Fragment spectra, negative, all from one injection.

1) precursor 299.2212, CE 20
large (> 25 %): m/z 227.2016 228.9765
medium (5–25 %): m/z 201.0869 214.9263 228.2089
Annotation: Ion formula C17H31O4-; adduct and structure open. A better scan would help confirm this. Confidence 0.93. It comes off at 2.3 min.
Peaks:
227.2016 C14H27O2- (C3H4O2 lost)
Possible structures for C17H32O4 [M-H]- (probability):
3-tetradecanoyloxypropanoic acid, CCCCCCCCCCCCCC(=O)OCCC(=O)O, p=7%
2-tetradecanoyloxypropanoic acid, CCCCCCCCCCCCCC(=O)OC(C)C(=O)O, p=3%
something else, p=90%

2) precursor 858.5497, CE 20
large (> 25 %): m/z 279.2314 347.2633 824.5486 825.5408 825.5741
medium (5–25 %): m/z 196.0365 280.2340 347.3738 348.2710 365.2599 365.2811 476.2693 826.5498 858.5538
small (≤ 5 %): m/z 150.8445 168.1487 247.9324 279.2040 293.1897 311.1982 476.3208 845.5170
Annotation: Ion formula probably C45H81NO12P-. A better scan would help confirm this. It comes off at 3.1 min.

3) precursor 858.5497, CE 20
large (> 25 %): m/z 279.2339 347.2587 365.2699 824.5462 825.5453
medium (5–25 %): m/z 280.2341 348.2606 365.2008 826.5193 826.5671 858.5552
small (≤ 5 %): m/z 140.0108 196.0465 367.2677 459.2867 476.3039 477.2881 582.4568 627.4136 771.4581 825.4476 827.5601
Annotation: Ion formula probably C45H81NO12P-. A better scan would help confirm this. It comes off at 3.1 min.

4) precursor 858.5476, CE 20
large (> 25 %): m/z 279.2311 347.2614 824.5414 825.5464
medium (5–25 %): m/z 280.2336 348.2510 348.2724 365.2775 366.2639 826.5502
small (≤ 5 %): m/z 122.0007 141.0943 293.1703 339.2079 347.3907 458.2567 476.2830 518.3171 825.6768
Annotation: Ion formula probably C45H81NO12P-. A better scan would help confirm this. It comes off at 3.1 min.

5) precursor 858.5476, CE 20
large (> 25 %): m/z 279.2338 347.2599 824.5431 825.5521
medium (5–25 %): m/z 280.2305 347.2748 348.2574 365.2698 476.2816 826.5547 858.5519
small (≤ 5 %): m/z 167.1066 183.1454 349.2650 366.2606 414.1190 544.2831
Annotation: Ion formula probably C45H81NO12P-. A better scan would help confirm this. Confidence 0.76. It comes off at 3.1 min.
Peaks:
858.5519 precursor
476.2816 C23H43NO7P-
365.2698 C22H37O4-
348.2574 C21H34NO3-
347.2599 C22H35O3-
280.2305 C17H30NO2-
279.2338 C18H31O2-
167.1066 C10H15O2-

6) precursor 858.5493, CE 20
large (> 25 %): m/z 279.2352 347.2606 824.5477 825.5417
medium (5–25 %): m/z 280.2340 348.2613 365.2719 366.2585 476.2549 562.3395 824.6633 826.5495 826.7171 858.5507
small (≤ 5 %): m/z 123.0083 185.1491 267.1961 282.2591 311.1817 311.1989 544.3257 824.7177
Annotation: Ion formula probably C45H81NO12P-. A better scan would help confirm this. It comes off at 3.1 min.

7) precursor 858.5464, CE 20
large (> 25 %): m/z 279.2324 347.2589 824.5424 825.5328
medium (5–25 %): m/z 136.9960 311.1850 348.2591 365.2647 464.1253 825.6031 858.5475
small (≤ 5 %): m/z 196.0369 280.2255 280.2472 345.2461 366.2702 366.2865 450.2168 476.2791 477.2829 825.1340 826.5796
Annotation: Ion formula probably C45H81NO12P-. A better scan would help confirm this. Confidence 0.76. It comes off at 3.1 min.
Peaks:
858.5475 precursor
476.2791 C23H43NO7P-
347.2589 C22H35O3-
311.1850 C17H27O5-
279.2324 C18H31O2-

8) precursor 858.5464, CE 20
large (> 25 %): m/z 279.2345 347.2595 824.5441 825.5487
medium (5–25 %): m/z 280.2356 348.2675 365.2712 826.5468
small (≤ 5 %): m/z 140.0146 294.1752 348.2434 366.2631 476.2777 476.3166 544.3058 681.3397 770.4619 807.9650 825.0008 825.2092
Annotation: Ion formula probably C45H81NO12P-. A better scan would help confirm this. Confidence 0.76. It comes off at 3.1 min.
Peaks:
476.3166 C24H47NO6P-
476.2777 C23H43NO7P-
365.2712 C22H37O4-
347.2595 C22H35O3-
279.2345 C18H31O2-

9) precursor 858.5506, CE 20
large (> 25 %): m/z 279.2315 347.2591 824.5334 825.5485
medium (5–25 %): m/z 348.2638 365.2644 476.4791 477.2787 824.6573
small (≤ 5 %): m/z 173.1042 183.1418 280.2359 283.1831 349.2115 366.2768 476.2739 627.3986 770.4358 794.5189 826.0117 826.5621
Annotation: Ion formula probably C45H81NO12P-. A better scan would help confirm this. It comes off at 3.1 min.

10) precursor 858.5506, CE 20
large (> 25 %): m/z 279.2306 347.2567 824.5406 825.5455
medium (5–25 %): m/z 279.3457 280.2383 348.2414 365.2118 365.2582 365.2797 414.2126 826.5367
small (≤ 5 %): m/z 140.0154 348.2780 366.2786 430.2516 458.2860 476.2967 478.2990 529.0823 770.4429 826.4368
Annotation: Ion formula probably C45H81NO12P-. A better scan would help confirm this. It comes off at 3.1 min.

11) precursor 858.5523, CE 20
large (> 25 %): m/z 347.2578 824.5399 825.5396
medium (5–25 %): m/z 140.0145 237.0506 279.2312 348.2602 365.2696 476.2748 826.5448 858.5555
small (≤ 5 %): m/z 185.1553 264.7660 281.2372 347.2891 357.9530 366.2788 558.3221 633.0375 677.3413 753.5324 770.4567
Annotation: Ion formula probably C45H81NO12P-. A better scan would help confirm this. It comes off at 3.1 min.

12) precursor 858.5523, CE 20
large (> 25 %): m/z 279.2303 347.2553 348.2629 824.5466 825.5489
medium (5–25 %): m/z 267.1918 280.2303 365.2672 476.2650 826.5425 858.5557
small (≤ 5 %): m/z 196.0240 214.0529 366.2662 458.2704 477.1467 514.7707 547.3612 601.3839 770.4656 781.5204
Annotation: Ion formula probably C45H81NO12P-. A better scan would help confirm this. It comes off at 3.1 min.

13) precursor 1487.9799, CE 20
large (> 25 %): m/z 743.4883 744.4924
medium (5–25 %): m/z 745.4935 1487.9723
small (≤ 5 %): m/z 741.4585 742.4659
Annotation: Ion formula C80H145O20P2-; adduct and structure open. Another ion of the same compound would help confirm this. Some main peaks are unassigned, so the spectrum may be mixed. It comes off at 3.6 min.

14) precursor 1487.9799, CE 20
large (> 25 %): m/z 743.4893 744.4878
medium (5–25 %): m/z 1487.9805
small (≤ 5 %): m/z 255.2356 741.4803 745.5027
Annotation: Ion formula C80H145O20P2-; adduct and structure open. Another ion of the same compound would help confirm this. Some main peaks are unassigned, so the spectrum may be mixed. It comes off at 3.6 min.

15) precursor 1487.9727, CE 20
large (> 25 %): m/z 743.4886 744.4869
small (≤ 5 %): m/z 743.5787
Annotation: Ion formula C80H145O20P2-; adduct and structure open. Another ion of the same compound would help confirm this. Some main peaks are unassigned, so the spectrum may be mixed. It comes off at 3.6 min.

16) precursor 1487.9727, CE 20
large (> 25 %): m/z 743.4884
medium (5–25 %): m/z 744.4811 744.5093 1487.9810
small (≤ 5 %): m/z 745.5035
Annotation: Ion formula C80H145O20P2-; adduct and structure open. Another ion of the same compound would help confirm this. Some main peaks are unassigned, so the spectrum may be mixed. It comes off at 3.7 min.

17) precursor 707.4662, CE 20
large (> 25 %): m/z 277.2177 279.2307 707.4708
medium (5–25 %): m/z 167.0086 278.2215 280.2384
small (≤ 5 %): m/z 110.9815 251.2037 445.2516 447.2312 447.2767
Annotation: Ion formula C40H68O8P-; adduct and structure open. A better scan would help confirm this. It comes off at 3.7 min.

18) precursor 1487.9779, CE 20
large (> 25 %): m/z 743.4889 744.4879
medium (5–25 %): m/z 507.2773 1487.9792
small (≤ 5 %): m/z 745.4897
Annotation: Ion formula C80H145O20P2-; adduct and structure open. Another ion of the same compound would help confirm this. Some main peaks are unassigned, so the spectrum may be mixed. It comes off at 3.7 min.

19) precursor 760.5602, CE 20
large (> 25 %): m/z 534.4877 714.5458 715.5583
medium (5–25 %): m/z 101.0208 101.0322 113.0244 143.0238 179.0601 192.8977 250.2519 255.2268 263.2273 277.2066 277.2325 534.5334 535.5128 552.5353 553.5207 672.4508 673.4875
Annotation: Ion formula C41H78NO11-; adduct and structure open. Confidence 0.96. It comes off at 3.9 min.
Peaks:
673.4875 C37H69O10- (C4H9NO lost)
553.5207 C35H69O4-
552.5353 C35H70NO3-
535.5128 C35H67O3-
534.4877 C34H64NO3-
113.0244 C5H5O3-

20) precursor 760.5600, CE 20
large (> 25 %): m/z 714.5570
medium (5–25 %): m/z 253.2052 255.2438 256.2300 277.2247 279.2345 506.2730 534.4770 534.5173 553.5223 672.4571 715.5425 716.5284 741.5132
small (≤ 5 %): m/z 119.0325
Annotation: Ion formula C41H78NO11-; adduct and structure open. A better scan would help confirm this. Confidence 0.94. It comes off at 3.9 min.
Peaks:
716.5284 C39H74NO10- (C2H4O lost)
715.5425 C40H75O10- (CH3NO lost)
714.5570 C40H76NO9- (CH2O2 lost)
553.5223 C35H69O4-
534.4770 C30H64NO6-
279.2345 C18H31O2-
256.2300 C15H30NO2-

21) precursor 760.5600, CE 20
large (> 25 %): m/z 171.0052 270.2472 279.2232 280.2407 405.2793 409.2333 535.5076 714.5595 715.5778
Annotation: Ion formula C41H78NO11-; adduct and structure open. A better scan would help confirm this. Confidence 0.98. It comes off at 4.0 min.
Peaks:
714.5595 C40H76NO9- (CH2O2 lost)
535.5076 C35H67O3-
405.2793 C28H37O2-

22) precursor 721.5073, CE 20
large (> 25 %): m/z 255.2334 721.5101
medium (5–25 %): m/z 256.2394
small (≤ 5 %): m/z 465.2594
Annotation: Ion formula probably C38H74O10P-. It comes off at 4.0 min.
Peaks:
721.5101 precursor
255.2334 C16H31O2-

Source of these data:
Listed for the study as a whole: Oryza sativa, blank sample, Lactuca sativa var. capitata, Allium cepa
MS platform: Waters Xevo G2 Q-Tof
Run details: growth med: soil (Bonsol II, promix and vermiculite); organism: Lactuca sativa var. capitata; tissue: leaf, stem; cultivar: Early income
Data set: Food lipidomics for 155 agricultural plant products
